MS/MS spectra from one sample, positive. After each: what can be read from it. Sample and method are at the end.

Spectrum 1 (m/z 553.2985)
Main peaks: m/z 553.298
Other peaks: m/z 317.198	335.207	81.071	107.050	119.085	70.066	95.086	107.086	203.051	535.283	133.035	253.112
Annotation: Small ions: 119.085 C9H11+, 107.086 C8H11+, 95.086 C7H11+. Energy setting: 27.5.

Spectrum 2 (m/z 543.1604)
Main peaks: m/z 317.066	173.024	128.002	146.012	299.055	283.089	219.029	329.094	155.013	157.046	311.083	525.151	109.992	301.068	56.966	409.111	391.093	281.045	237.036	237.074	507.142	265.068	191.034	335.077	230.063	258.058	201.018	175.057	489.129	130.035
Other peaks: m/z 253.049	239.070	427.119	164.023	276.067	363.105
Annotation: Mass differences fit H2O to 525.151, 3 H2O to 489.129. Energy setting: 27.5.

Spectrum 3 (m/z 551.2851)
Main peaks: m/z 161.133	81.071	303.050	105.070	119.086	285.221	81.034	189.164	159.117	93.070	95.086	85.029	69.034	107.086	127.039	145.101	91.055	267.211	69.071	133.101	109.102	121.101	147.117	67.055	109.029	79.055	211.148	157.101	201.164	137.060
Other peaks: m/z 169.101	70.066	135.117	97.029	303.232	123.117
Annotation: Small ions: 161.133 C12H17+, 159.117 C12H15+, 119.086 C9H11+, 107.086 C8H11+, 105.070 C8H9+, 95.086 C7H11+, 93.070 C7H9+, 85.029 C4H5O2+. Energy setting: 27.5.

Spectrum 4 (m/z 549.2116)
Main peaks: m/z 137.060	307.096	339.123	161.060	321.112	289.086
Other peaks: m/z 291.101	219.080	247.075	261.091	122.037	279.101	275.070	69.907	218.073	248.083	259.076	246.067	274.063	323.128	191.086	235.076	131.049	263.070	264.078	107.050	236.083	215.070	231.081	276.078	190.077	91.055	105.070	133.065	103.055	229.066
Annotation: Small ions: 107.050 C7H7O+. Candidate ion formulas, none certain: C31H33O9+ (96% of fragment height). The first would be C31H32O9 as [M+H]+. Energy setting: 27.5.

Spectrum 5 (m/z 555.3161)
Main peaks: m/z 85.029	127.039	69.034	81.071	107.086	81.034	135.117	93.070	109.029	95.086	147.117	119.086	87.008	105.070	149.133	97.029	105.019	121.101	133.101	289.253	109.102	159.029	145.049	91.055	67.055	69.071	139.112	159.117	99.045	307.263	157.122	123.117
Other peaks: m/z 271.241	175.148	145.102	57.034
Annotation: Ion C29H47O10+, likely [M+H]+ of C29H46O10; structure open. Likely class: Prenol lipids. Confidence 0.77. Energy setting: 27.5.

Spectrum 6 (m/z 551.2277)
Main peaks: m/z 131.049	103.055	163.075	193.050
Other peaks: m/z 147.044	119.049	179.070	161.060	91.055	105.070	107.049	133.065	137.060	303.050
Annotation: Small ions: 103.055 C8H7+. Candidate ion formulas, none certain: C31H35O9+ (96% of fragment height). The first would be C31H34O9 as [M+H]+. Energy setting: 27.5.

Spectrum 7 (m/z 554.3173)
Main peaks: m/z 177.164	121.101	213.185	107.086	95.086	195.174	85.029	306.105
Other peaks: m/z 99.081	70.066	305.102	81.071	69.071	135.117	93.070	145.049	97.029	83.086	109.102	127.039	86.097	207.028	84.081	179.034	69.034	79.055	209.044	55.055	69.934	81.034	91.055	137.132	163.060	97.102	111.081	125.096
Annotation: [M+NH4]+ of C25H44O12; a weak lead is CC1=C(CCC(C)OC2OC(CO)C(O)C(O)C2O)C(C)(C)CC(OC2OC(CO)C(O)C(O)C2O)C1 or something close to it. Confidence 0.50. Energy setting: 27.5.

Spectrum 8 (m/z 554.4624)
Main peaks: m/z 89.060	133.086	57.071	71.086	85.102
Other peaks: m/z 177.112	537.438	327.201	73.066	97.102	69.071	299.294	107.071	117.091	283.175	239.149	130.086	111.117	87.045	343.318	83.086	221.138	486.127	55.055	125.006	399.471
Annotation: Mass differences fit NH3 to 537.438. [M+NH4]+ of C29H60O8; a weak lead is CCCCCCCCCCCCCCCOCCOCCOCCOCCOCCOCCOCCO or something close to it. Confidence 0.65. Energy setting: 27.5.
Possible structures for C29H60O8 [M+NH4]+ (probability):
CCCCCCCCCCCCCCCOCCOCCOCCOCCOCCOCCOCCO 0.65
something else 0.35

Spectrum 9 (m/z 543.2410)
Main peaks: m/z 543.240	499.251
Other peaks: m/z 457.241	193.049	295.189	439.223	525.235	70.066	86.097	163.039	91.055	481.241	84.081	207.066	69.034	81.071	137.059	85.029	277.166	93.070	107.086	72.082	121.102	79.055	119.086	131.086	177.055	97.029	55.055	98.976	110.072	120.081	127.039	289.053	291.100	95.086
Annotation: Mass differences fit CO2 to 499.251, C3H2O3 to 457.241. Tentative composition C24H40NaO12+. Confidence 0.59. Energy setting: 27.5.

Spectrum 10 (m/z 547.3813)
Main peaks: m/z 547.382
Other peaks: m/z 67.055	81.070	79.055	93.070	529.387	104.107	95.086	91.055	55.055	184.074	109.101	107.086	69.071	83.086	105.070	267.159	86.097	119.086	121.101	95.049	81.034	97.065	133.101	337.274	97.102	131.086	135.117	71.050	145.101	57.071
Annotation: Small ions: 121.101 C9H13+, 119.086 C9H11+, 109.101 C8H13+, 107.086 C8H11+, 105.070 C8H9+, 104.107 C5H14NO+, 95.086 C7H11+, 93.070 C7H9+. Energy setting: 27.5.

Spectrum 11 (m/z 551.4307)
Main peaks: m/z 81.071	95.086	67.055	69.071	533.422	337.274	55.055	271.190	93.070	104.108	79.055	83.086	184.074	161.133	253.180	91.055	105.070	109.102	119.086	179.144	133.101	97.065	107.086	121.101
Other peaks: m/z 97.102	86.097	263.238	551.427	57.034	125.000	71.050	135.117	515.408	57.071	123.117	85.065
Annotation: Small ions: 161.133 C12H17+, 133.101 C10H13+, 119.086 C9H11+, 109.102 C8H13+, 105.070 C8H9+, 104.108 C5H14NO+, 95.086 C7H11+, 83.086 C6H11+. Energy setting: 27.5.

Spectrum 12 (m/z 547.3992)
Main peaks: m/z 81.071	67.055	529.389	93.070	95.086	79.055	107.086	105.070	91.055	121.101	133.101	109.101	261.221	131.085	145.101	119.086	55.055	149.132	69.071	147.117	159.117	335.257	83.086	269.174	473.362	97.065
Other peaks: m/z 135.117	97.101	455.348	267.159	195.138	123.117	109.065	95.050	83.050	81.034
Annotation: Mass differences fit H2O to 529.389. Tentative composition C33H55O6+. Confidence 0.81. Energy setting: 27.5.

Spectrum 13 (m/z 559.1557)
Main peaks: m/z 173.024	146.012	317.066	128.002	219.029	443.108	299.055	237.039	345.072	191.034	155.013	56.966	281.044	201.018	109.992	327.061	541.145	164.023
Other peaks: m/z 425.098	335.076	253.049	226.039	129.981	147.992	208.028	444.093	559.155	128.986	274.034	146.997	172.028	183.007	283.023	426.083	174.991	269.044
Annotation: Mass differences fit H2O to 541.145. Candidate ion formulas, none certain: C18H33N4O12P2+ (96% of fragment height). Energy setting: 27.5.

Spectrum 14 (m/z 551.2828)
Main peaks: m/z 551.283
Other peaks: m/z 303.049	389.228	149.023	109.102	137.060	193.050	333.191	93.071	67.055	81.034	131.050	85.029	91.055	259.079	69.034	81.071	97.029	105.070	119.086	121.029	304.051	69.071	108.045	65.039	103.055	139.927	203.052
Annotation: Small ions: 137.060 C8H9O2+, 119.086 C9H11+, 109.102 C8H13+, 105.070 C8H9+, 103.055 C8H7+, 97.029 C5H5O2+. Energy setting: 27.5.

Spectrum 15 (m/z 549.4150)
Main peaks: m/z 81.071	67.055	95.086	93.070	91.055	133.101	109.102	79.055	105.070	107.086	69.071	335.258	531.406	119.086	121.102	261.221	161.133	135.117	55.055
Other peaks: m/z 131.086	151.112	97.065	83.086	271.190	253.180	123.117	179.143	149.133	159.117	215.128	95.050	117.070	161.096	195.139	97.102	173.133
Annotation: Tentative composition C33H57O6+. Energy setting: 27.5.

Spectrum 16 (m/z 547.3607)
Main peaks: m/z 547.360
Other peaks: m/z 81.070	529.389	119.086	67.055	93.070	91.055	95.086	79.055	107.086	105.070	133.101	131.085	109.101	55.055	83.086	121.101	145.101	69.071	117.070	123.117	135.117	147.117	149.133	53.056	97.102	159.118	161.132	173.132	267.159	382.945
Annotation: Small ions: 133.101 C10H13+, 131.085 C10H11+, 121.101 C9H13+, 119.086 C9H11+, 109.101 C8H13+, 107.086 C8H11+, 95.086 C7H11+, 93.070 C7H9+. Energy setting: 27.5.

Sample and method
Species named by the depositors: Hemerocallis fulva
Instrument: Q Exactive
Project: Reference metabolome of Hemerocallis fulva, several tissues, redundant spectra removed
